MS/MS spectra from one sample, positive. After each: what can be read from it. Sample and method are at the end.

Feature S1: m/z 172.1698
57.0703 6 C4H9+
60.0447 17 C2H6NO+
71.9293 1
74.0964 1 C4H12N+
100.9532 1
103.9395 1
107.9508 1
116.1071 18 C6H14NO+
125.9611 1
130.1596 12 C8H20N+
130.9665 2
131.8857 1
148.9772 2
172.1698 100 C10H22NO+ (precursor)
Annotation: [M+H]+ of C10H21NO; best candidate, uncertain: N,N-Dibutylacetamide, CCCCN(CCCC)C(C)=O. Class: Carboxylic acids and derivatives. It comes off at 1027 s.
Possible structures for C10H21NO [M+H]+ (probability): N,N-Dibutylacetamide, CCCCN(CCCC)C(C)=O: 0.65 | something else: 0.35

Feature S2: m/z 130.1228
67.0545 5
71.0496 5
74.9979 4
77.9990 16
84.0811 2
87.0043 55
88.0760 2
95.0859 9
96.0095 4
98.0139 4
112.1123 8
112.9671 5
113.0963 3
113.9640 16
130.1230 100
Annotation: C7H16NO+; most likely C7H15NO as [M+H]+. No structure assigned. It comes off at 1012 s.

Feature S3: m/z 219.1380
86.0534 6
105.0697 7 C8H9+
117.0700 8 C9H9+
119.0852 8 C9H11+
131.0850 6 C10H11+
145.1014 13 C11H13+
147.1170 7 C11H15+
173.1330 24 C13H17+
201.1279 59 C14H17O+
219.1383 100 C14H19O2+ (precursor)
Annotation: Tentatively Pterosin B, Cc1cc2c(c(C)c1CCO)C(=O)C(C)C2 or a related isomer (C14H18O2, [M+H]+). It comes off at 1054 s.
Possible structures for C14H18O2 [M+H]+ (probability): Pterosin B, Cc1cc2c(c(C)c1CCO)C(=O)C(C)C2: 0.45 | 5-ethyl-3-hydroxy-3,8-dimethyl-1,2-dihydroazulen-6-one, CCc1cc2c(c(C)cc1=O)CCC2(C)O: 0.03 | something else: 0.52

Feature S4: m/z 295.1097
91.0544 6 C7H7+
105.0702 17 C8H9+
115.0544 3 C9H7+
117.0701 17 C9H9+
128.0623 14 C10H8+•
129.0699 10 C10H9+
130.0774 6 C10H10+•
131.0857 13 C10H11+
133.1012 5 C10H13+
141.0699 5 C11H9+
142.0777 5 C11H10+•
143.0858 18 C11H11+
145.1014 14 C11H13+
155.0855 5 C12H11+
156.0935 10 C12H12+•
157.1017 6 C12H13+
161.0954 9 C11H13O+
171.0803 4 C12H11O+
171.1164 5 C13H15+
173.0961 22 C12H13O+
189.0912 6 C12H13O2+
199.1119 25 C14H15O+
200.0843 4 C13H12O2+•
229.1226 13 C15H17O2+
235.0895 21 C14H16ClO+
249.1046 11 C15H18ClO+
265.0992 24 C15H18ClO2+
295.1100 100 C16H20ClO3+ (precursor)
Annotation: Best ion formula, uncertain: C16H20ClO3+. It comes off at 1020 s.

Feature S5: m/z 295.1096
91.0544 10 C7H7+
117.0699 6 C9H9+
128.0623 9 C10H8+•
132.0933 7 C10H12+•
141.0700 7 C11H9+
143.0861 8 C11H11+
171.1176 5 C13H15+
173.0966 21 C12H13O+
199.1115 11 C14H15O+
235.0890 11 C14H16ClO+
265.0995 9 C15H18ClO2+
276.0198 6
295.1100 100 C16H20ClO3+ (precursor)
Annotation: Best ion formula, uncertain: C16H20ClO3+. It comes off at 1086 s.

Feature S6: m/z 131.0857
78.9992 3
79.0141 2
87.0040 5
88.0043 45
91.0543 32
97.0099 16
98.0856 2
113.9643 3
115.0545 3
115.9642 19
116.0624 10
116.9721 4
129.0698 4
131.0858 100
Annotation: Best ion formula, uncertain: C10H11+. It comes off at 1007 s.

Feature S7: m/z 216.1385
92.0789 5
160.1983 5
170.0963 8 C12H12N+
184.1128 36 C13H14N+
199.1360 10 C14H17N+•
206.7949 5
216.1385 100 C14H18NO+ (precursor)
Annotation: C14H18NO+; most likely C14H17NO as [M+H]+. No structure assigned. It comes off at 1003 s.

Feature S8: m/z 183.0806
77.0389 4
95.0492 9 C6H7O+
105.0337 100 C7H5O+ benzoyl
118.9676 10
183.0808 33 C13H11O+ (precursor)
Annotation: [M+H]+ of C13H10O, probably Benzophenone, O=C(c1ccccc1)c1ccccc1. It comes off at 1059 s.
Possible structures for C13H10O [M+H]+ (probability): Benzophenone, O=C(c1ccccc1)c1ccccc1: 0.89 | something else: 0.11

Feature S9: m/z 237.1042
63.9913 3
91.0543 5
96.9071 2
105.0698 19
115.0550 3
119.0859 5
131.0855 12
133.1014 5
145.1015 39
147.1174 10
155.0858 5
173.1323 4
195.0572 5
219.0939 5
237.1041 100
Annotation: Neutral losses: H2O to 219.0939, C3H6 to 195.0572. Ranked ion formulas (unconfirmed): C14H18ClO+ (score 0.75, explains 91%); C15H18K+ (score 0.10, explains 85%). Assuming C14H18ClO+: fragments: 219.0939 C14H16Cl+, 195.0572 C11H12ClO+, 173.1323 C13H17+, 155.0858 C12H11+, 147.1174 C11H15+, 145.1015 C11H13+, 133.1014 C10H13+, 131.0855 C10H11+, 119.0859 C9H11+, 115.0550 C9H7+, 105.0698 C8H9+, 91.0543 C7H7+. It comes off at 1089 s.

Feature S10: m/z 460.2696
69.0336 6 C4H5O+
91.0543 8 C7H7+
107.0858 23 C8H11+
119.0858 100 C9H11+
135.0807 16 C9H11O+
281.1389 7 C15H21O5+
415.2123 41 C24H31O6+
460.2695 30 C26H38NO6+ (precursor)
Annotation: Best ion formula, uncertain: C26H38NO6+. This scan alone may not settle the call. It comes off at 1045 s.

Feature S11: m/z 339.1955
55.0547 45 C4H7+
56.0580 11
57.0703 45 C4H9+
58.0737 6
67.0546 15 C5H7+
68.0576 7
69.0702 57 C5H9+
70.0732 9
71.0858 9 C5H11+
81.0700 11 C6H9+
83.0856 26 C6H11+
84.0891 8
93.0699 10 C7H9+
95.0855 11 C7H11+
96.0893 7
97.0646 7 C6H9O+
97.1016 21 C7H13+
108.9470 7
109.1009 7 C8H13+
119.0855 12 C9H11+
135.8821 7
161.0964 33 C11H13O+
167.1439 6 C11H19O+
213.2036 7
297.1244 6
304.3065 49
322.3185 100
339.1966 8 C22H27O3+ (precursor)
Annotation: Best ion formula, uncertain: C22H27O3+. Another ion of the same compound would help confirm this. It comes off at 1092 s.

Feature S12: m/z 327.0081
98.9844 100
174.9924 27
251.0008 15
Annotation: Best ion formula, uncertain: C9H19Cl3O4P+. It comes off at 1041 s.
Possible structures for C9H18Cl3O4P [M+H]+ (probability): Tris(2-chloropropyl) phosphate, CC(Cl)COP(=O)(OCC(C)Cl)OCC(C)Cl: 0.39 | Tris(1-chloro-2-propyl)phosphate, CC(CCl)OP(=O)(OC(C)CCl)OC(C)CCl: 0.17 | bis(1-chloropropan-2-yl) 2-chloropropyl phosphate, CC(Cl)COP(=O)(OC(C)CCl)OC(C)CCl: 0.06 | 1-chloropropan-2-yl bis(2-chloropropyl) phosphate, CC(Cl)COP(=O)(OCC(C)Cl)OC(C)CCl: 0.04 | Tris(3-chloropropyl) phosphate, O=P(OCCCCl)(OCCCCl)OCCCCl: 0.04 | something else: 0.30

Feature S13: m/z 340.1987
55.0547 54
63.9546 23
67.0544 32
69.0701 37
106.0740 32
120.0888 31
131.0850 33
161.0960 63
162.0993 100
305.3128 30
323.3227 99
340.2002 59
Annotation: Small ions: 69.0701 C5H9+, 67.0544 C5H7+, 55.0547 C4H7+. It comes off at 1093 s.

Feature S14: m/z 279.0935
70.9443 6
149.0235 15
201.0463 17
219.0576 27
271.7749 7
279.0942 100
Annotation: Best ion formula, uncertain: C18H16OP+. It comes off at 1013 s.

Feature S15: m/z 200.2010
55.0547 2 C4H7+
57.0703 11 C4H9+
60.0447 1 C2H6NO+
69.0700 1 C5H9+
71.0493 1 C4H7O+
71.0858 3 C5H11+
74.0603 4 C3H8NO+
83.0854 1 C6H11+
88.0759 12 C4H10NO+
102.0916 7 C5H12NO+
116.1070 1 C6H14NO+
130.1225 1 C7H16NO+
200.2012 100 C12H26NO+ (precursor)
Annotation: [M+H]+ of C12H25NO; probably Dodecanamide, CCCCCCCCCCCC(N)=O or a near isomer. Class: Fatty Acyls. It comes off at 1080 s.
Possible structures for C12H25NO [M+H]+ (probability): Dodecanamide, CCCCCCCCCCCC(N)=O: 0.76 | something else: 0.24

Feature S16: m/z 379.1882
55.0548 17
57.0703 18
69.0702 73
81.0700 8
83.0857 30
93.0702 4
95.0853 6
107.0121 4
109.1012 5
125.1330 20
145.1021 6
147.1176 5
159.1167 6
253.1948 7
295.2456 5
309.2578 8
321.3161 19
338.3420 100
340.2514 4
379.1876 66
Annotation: Small ions: 159.1167 C12H15+, 145.1021 C11H13+, 125.1330 C9H17+, 109.1012 C8H13+, 95.0853 C7H11+, 83.0857 C6H11+, 81.0700 C6H9+, 69.0702 C5H9+, 57.0703 C4H9+, 55.0548 C4H7+. It comes off at 1088 s.

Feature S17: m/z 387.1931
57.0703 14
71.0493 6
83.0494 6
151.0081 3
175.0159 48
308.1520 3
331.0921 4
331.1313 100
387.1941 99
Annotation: Best ion formula, uncertain: C21H27N2O5+. This scan alone may not settle the call. It comes off at 1042 s.

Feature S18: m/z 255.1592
57.0703 14 C4H9+
95.0860 3
107.0854 5 C8H11+
107.9149 4
109.1014 15 C8H13+
111.0805 4
122.0079 3
139.0754 4 C8H11O2+
142.9243 4
149.1336 4
151.1486 5 C11H19+
195.1383 100 C12H19O2+
216.2540 4
255.1590 28 C14H23O4+ (precursor)
Annotation: C14H23O4+; most likely C14H22O4 as [M+H]+. No structure assigned. It comes off at 1020 s.

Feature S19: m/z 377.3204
55.0546 5 C4H7+
57.0703 5 C4H9+
58.9002 2
63.0404 2
69.0702 42 C5H9+
79.9911 3
81.0702 5 C6H9+
83.0856 5 C6H11+
91.0544 3 C7H7+
95.0856 6 C7H11+
102.0313 2
105.0705 3 C8H9+
107.0858 4 C8H11+
119.0857 3 C9H11+
125.1325 4 C9H17+
129.0698 3 C10H9+
142.0780 3
143.0851 3 C11H11+
145.1014 4 C11H13+
155.0856 4 C12H11+
157.1012 12 C12H13+
159.1170 6 C12H15+
169.1008 4 C13H13+
197.1332 3 C15H17+
209.1328 3 C16H17+
251.1804 12 C19H23+
277.0359 3
377.3201 100 C28H41+ (precursor)
Annotation: C28H41+; most likely C28H44O2 as [M+H-2H2O]+. No structure assigned. Class: Steroids and steroid derivatives. It comes off at 1079 s.
Possible structures for C28H44O2 [M+H-2H2O]+ (probability): 5,6-Epoxyergosterol, CC(C)C(C)C=CC(C)C1CCC2C3=CC4OC45CC(O)CCC5(C)C3CCC21C: 0.12 | CC(C)C(C)C=CC(C)C1CCC2C3=CCC4(O)CC(O)CCC4(C)C3=CCC21C (in silico): 0.04 | CC(C)C(C)C=CC(C)C1CCC2C3=CC(O)C4=CC(O)CCC4(C)C3CCC21C (in silico): 0.04 | something else: 0.80

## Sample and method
Organism or sample type: Camellia sinensis
MS platform: Thermo Q-Exactive Focus
Material: dark tea leaves
Dataset: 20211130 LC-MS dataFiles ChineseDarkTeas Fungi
